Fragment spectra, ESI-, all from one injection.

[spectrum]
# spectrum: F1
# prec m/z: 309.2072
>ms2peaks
99.0085 / 33 [C4H3O3-]
104.9534 / 100
112.9852 / 29
137.0966 / 31 [C9H13O-]
152.0837 / 57 [C9H12O2-•]
161.9930 / 24
171.1023 / 41 [C9H15O3-]
175.8009 / 29
209.1544 / 69 [C13H21O2-]
209.8852 / 25
236.8503 / 25
247.0829 / 24
291.1958 / 31 [C18H27O3- (H2O lost)]
ID: Ion formula C18H29O4-; adduct and structure open. A better scan would help confirm this. RT = 15.3 min Energy setting: 30.

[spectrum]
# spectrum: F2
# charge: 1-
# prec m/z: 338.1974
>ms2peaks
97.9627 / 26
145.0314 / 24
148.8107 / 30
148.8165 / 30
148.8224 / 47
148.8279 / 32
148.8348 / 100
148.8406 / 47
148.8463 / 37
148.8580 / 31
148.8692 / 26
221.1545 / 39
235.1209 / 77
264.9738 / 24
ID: Tentative composition C18H28NO5-. A better scan would help confirm this. Some main peaks are unassigned, so the spectrum may be mixed. RT = 15.3 min Energy setting: 30.

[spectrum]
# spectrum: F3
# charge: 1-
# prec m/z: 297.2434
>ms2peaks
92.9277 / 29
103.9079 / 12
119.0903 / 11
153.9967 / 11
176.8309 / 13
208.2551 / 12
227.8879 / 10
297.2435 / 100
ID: Tentative composition C18H33O3-. RT = 15.3 min Energy setting: 30.

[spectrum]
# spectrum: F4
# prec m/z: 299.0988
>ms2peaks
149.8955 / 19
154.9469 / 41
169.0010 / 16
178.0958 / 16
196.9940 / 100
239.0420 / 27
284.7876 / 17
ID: Tentative composition C10H19O10-. A better scan would help confirm this. RT = 15.3 min Energy setting: 30.

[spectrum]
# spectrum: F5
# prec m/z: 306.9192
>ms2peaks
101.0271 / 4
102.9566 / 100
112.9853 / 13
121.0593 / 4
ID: Reads as inorganic or metal-containing ion. RT = 15.3 min Energy setting: 30.

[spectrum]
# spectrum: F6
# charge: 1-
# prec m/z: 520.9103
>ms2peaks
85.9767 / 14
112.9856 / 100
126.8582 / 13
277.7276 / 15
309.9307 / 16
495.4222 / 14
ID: Reads as inorganic or metal-containing ion. RT = 15.3 min Energy setting: 30.

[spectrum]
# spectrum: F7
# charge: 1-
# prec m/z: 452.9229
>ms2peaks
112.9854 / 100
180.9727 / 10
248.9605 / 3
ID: Likely salt cluster ion: C7H7O14Na6-. RT = 15.3 min Energy setting: 30.

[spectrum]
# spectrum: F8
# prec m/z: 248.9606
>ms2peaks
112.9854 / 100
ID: Reads as inorganic or metal-containing ion. A better scan would help confirm this. RT = 15.4 min Energy setting: 30.

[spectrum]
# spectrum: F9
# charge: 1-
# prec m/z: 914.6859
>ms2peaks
106.8944 / 6
178.0309 / 6
279.2328 / 100 [C18H31O2-]
345.0383 / 7 [C13H14O9P-]
367.3575 / 44 [C24H47O2-]
495.8394 / 7
ID: Probably PC 42:2, C50H96NO8P, as [M+HCOO]-. RT = 15.4 min Energy setting: 30.

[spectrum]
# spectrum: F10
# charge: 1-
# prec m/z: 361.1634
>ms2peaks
148.8293 / 21
148.8480 / 12
166.8832 / 6
216.1534 / 6
220.1465 / 15 [C14H20O2-•]
221.1544 / 53 [C14H21O2-]
236.1052 / 100 [C13H16O4-•]
348.4323 / 6
ID: Tentatively CC(C)(C)C1=CC(O)(CCC(=O)O)C=C(C(C)(C)C)C1=O (C17H26O4, [M-H+HCOONa]-). This ion alone may not settle the call. RT = 15.4 min Energy setting: 30.

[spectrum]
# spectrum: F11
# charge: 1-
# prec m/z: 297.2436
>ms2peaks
92.9279 / 19
102.9565 / 8
171.1024 / 4 [C9H15O3-]
183.1378 / 5
217.2766 / 3
235.2055 / 4 [C16H27O- (C2H6O2 lost)]
241.8774 / 3
253.2158 / 3 [C16H29O2- (C2H4O lost)]
253.2532 / 8 [C17H33O- (CO2 lost)]
279.2328 / 20 [C18H31O2- (H2O lost)]
297.2433 / 100 [precursor]
ID: Tentative composition C18H33O3-. RT = 15.4 min Energy setting: 30.

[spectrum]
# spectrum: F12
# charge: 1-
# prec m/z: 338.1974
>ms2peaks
93.0420 / 8
98.0059 / 8
120.0830 / 9
148.8347 / 30
221.1544 / 95 [C14H21O2-]
235.1211 / 100 [C13H17NO3-•]
ID: Tentative composition C18H28NO5-. A better scan would help confirm this. RT = 15.4 min Energy setting: 30.

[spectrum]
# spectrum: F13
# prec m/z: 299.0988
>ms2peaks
120.1492 / 17
147.1935 / 19
154.9470 / 46
196.9944 / 100 [C4H5O9-]
229.9217 / 19
239.0410 / 27 [C7H11O9- (C3H8O lost)]
241.1860 / 19
ID: Tentative composition C10H19O10-. A better scan would help confirm this. RT = 15.4 min Energy setting: 30.

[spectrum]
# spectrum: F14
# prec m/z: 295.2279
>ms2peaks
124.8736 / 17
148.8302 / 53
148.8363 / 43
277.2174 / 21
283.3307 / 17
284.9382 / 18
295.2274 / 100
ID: Tentative composition C18H31O3-. Some main peaks are unassigned, so the spectrum may be mixed. RT = 15.4 min Energy setting: 30.

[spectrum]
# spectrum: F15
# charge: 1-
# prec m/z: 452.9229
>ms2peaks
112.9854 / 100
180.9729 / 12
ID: Likely salt cluster ion: C7H7O14Na6-. RT = 15.4 min Energy setting: 30.

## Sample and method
Organism or sample type: Helicoverpa armigera
Acquired on: Thermo Fusion Tribrid Orbitrap
Material: whole larvae
Treatment: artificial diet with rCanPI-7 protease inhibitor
Time: early response (0.5-6 h)
Method: negative mode
Medium: artificial diet
This injection: sample source: Early
Title: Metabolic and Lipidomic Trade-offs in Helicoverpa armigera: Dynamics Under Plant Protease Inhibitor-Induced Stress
